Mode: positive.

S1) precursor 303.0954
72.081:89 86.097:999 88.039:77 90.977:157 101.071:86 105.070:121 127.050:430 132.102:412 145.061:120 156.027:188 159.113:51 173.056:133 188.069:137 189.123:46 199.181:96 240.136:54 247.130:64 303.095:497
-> Tentatively Asp-Phe, NC(CC(=O)O)C(=O)NC(Cc1ccccc1)C(=O)O or a related isomer (C13H16N2O5, [M+Na]+). Class: Carboxylic acids and derivatives. Retention 71 s.
Candidates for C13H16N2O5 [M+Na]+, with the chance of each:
  Asp-Phe, NC(CC(=O)O)C(=O)NC(Cc1ccccc1)C(=O)O: 0.64
  H-phe-asp-oh, NC(Cc1ccccc1)C(=O)NC(CC(=O)O)C(=O)O: 0.04
  none of these: 0.32
Peak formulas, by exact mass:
  303.095: C13H16N2NaO5+ (precursor)
  188.069: C9H11NNaO2+ (loss of C4H5NO3)
  173.056: C6H9N2O4+ (loss of C7H7NaO)
  156.027: C4H7NNaO4+ (loss of C9H9NO)
  145.061: C5H9N2O3+ (loss of C8H7NaO2)
  127.050: C5H7N2O2+ (loss of C8H9NaO3)
  105.070: C8H9+ (loss of C5H7N2NaO5)
  101.071: C4H9N2O+
  88.039: C3H6NO2+
  86.097: C5H12N+
  72.081: C4H10N+

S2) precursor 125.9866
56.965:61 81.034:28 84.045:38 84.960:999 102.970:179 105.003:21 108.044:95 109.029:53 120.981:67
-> Likely calcium adduct ion: CaC3H4NO2+. Retention 74 s.

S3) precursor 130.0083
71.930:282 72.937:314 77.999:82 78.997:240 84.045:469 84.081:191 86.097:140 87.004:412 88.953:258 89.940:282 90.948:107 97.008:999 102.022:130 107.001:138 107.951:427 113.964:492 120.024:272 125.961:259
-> Unassigned. Retention 75 s.

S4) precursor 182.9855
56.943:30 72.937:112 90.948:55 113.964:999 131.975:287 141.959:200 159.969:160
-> Likely inorganic or metal-containing ion. Retention 76 s.

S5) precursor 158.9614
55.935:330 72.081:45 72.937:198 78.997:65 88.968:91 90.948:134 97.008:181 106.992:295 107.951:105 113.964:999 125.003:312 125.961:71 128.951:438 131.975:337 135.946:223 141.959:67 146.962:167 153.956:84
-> Likely inorganic or metal-containing ion. Retention 77 s.

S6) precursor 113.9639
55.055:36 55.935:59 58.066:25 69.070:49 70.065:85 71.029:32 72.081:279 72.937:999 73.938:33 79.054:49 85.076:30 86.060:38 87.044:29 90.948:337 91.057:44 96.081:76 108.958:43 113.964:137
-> Likely iron adduct ion: FeC2H4NO+. A better scan would help confirm this. Retention 78 s.

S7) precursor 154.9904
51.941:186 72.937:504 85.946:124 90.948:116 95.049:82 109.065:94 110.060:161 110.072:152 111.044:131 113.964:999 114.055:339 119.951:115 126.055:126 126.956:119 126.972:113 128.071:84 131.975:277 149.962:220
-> Likely iron adduct ion: FeC4H7N2O+. Retention 79 s.

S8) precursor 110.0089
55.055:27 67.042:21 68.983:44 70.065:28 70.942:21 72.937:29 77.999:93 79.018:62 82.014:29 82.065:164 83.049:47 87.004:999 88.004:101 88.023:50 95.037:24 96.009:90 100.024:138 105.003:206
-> Likely magnesium adduct ion: MgC3H4NO2+. Retention 81 s.

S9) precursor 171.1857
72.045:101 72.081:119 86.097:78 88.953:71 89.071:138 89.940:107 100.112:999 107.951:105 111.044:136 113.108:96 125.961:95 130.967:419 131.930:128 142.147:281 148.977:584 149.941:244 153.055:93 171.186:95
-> The ion is C10H23N2+. A better scan would help confirm this. Some main peaks are unassigned, so the spectrum may be mixed. Retention 84 s.

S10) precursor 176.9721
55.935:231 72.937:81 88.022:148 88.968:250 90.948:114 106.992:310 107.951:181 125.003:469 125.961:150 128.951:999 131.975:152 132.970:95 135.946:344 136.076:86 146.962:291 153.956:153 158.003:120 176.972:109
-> Likely inorganic or metal-containing ion. Retention 85 s.

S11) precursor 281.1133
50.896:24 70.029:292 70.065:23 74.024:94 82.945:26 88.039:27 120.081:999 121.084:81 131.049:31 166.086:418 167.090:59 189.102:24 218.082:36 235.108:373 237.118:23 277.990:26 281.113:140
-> [M+H]+ of C13H16N2O5; best candidate, uncertain: beta-aspartyl-phenylalanine, NC(CC(=O)NC(Cc1ccccc1)C(=O)O)C(=O)O. Retention 88 s.
Candidates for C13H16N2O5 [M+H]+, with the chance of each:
  beta-aspartyl-phenylalanine, NC(CC(=O)NC(Cc1ccccc1)C(=O)O)C(=O)O: 0.62
  Asp-Phe, NC(CC(=O)O)C(=O)NC(Cc1ccccc1)C(=O)O: 0.05
  none of these: 0.33
Peak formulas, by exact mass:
  281.113: C13H17N2O5+ (precursor)
  235.108: C12H15N2O3+ (loss of CH2O2)
  166.086: C9H12NO2+ (loss of C4H5NO3)
  120.081: C8H10N+ (loss of C5H7NO5)
  74.024: C2H4NO2+
  70.029: C3H4NO+

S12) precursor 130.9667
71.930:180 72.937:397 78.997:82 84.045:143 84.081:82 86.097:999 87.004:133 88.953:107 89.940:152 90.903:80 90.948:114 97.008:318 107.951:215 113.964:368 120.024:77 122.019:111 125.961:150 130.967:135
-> Likely iron adduct ion: FeC2H5NO2+. Retention 93 s.

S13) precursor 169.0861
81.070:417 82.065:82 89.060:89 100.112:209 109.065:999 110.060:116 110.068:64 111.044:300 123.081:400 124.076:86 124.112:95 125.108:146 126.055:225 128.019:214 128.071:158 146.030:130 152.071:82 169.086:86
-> Likely formula C9H12O3 ([M+H]+, ion C9H13O3+). A better scan would help confirm this. Retention 94 s.
Candidates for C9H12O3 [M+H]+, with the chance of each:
  3-methyl-2-(3-oxobutyl)-2H-furan-5-one, CC(=O)CCC1OC(=O)C=C1C: 0.07
  CC(=O)CCC1=C(C)COC1=O (in silico): 0.04
  none of these: 0.89
Peak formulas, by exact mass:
  169.086: C9H13O3+ (precursor)
  123.081: C8H11O+ (loss of CH2O2)
  111.044: C6H7O2+ (loss of C3H6O)
  109.065: C7H9O+ (loss of C2H4O2)
  89.060: C4H9O2+ (loss of C5H4O)
  81.070: C6H9+ (loss of C3H4O3)

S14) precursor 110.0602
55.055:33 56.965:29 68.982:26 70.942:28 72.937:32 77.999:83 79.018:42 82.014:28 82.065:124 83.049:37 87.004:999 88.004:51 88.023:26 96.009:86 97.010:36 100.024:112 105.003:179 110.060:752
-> Tentative composition C6H8NO+. A better scan would help confirm this. Some main peaks are unassigned, so the spectrum may be mixed. Retention 95 s.

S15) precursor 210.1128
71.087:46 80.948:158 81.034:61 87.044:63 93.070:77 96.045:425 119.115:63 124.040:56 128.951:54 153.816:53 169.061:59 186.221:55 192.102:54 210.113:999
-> Likely formula C11H15NO3 ([M+H]+, ion C11H16NO3+). Retention 95 s.
Candidates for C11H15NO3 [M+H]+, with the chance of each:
  6-(furan-3-yl)-2-(hydroxymethyl)-3-methylpiperidin-4-one, CC1C(=O)CC(c2ccoc2)NC1CO: 0.08
  CN1C(=O)C2(C)C3CCC(O3)C2(C)C1=O: 0.06
  none of these: 0.86
Peak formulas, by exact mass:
  210.113: C11H16NO3+ (precursor)
  192.102: C11H14NO2+ (loss of H2O)
  124.040: C6H6NO2+ (loss of C5H10O)
  96.045: C5H6NO+ (loss of C6H10O2)
  93.070: C7H9+ (loss of C4H7NO3)
  87.044: C4H7O2+ (loss of C7H9NO)
  81.034: C5H5O+ (loss of C6H11NO2)

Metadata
Source: Mus musculus
Mass spectrometer: Q Exactive
Preparation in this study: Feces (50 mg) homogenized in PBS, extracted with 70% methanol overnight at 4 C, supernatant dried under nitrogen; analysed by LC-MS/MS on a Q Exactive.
This injection: material: feces; treatment: mono-colonized with Fusobacterium mortiforum
Project: Mono-Colonized GF Reporter Mice
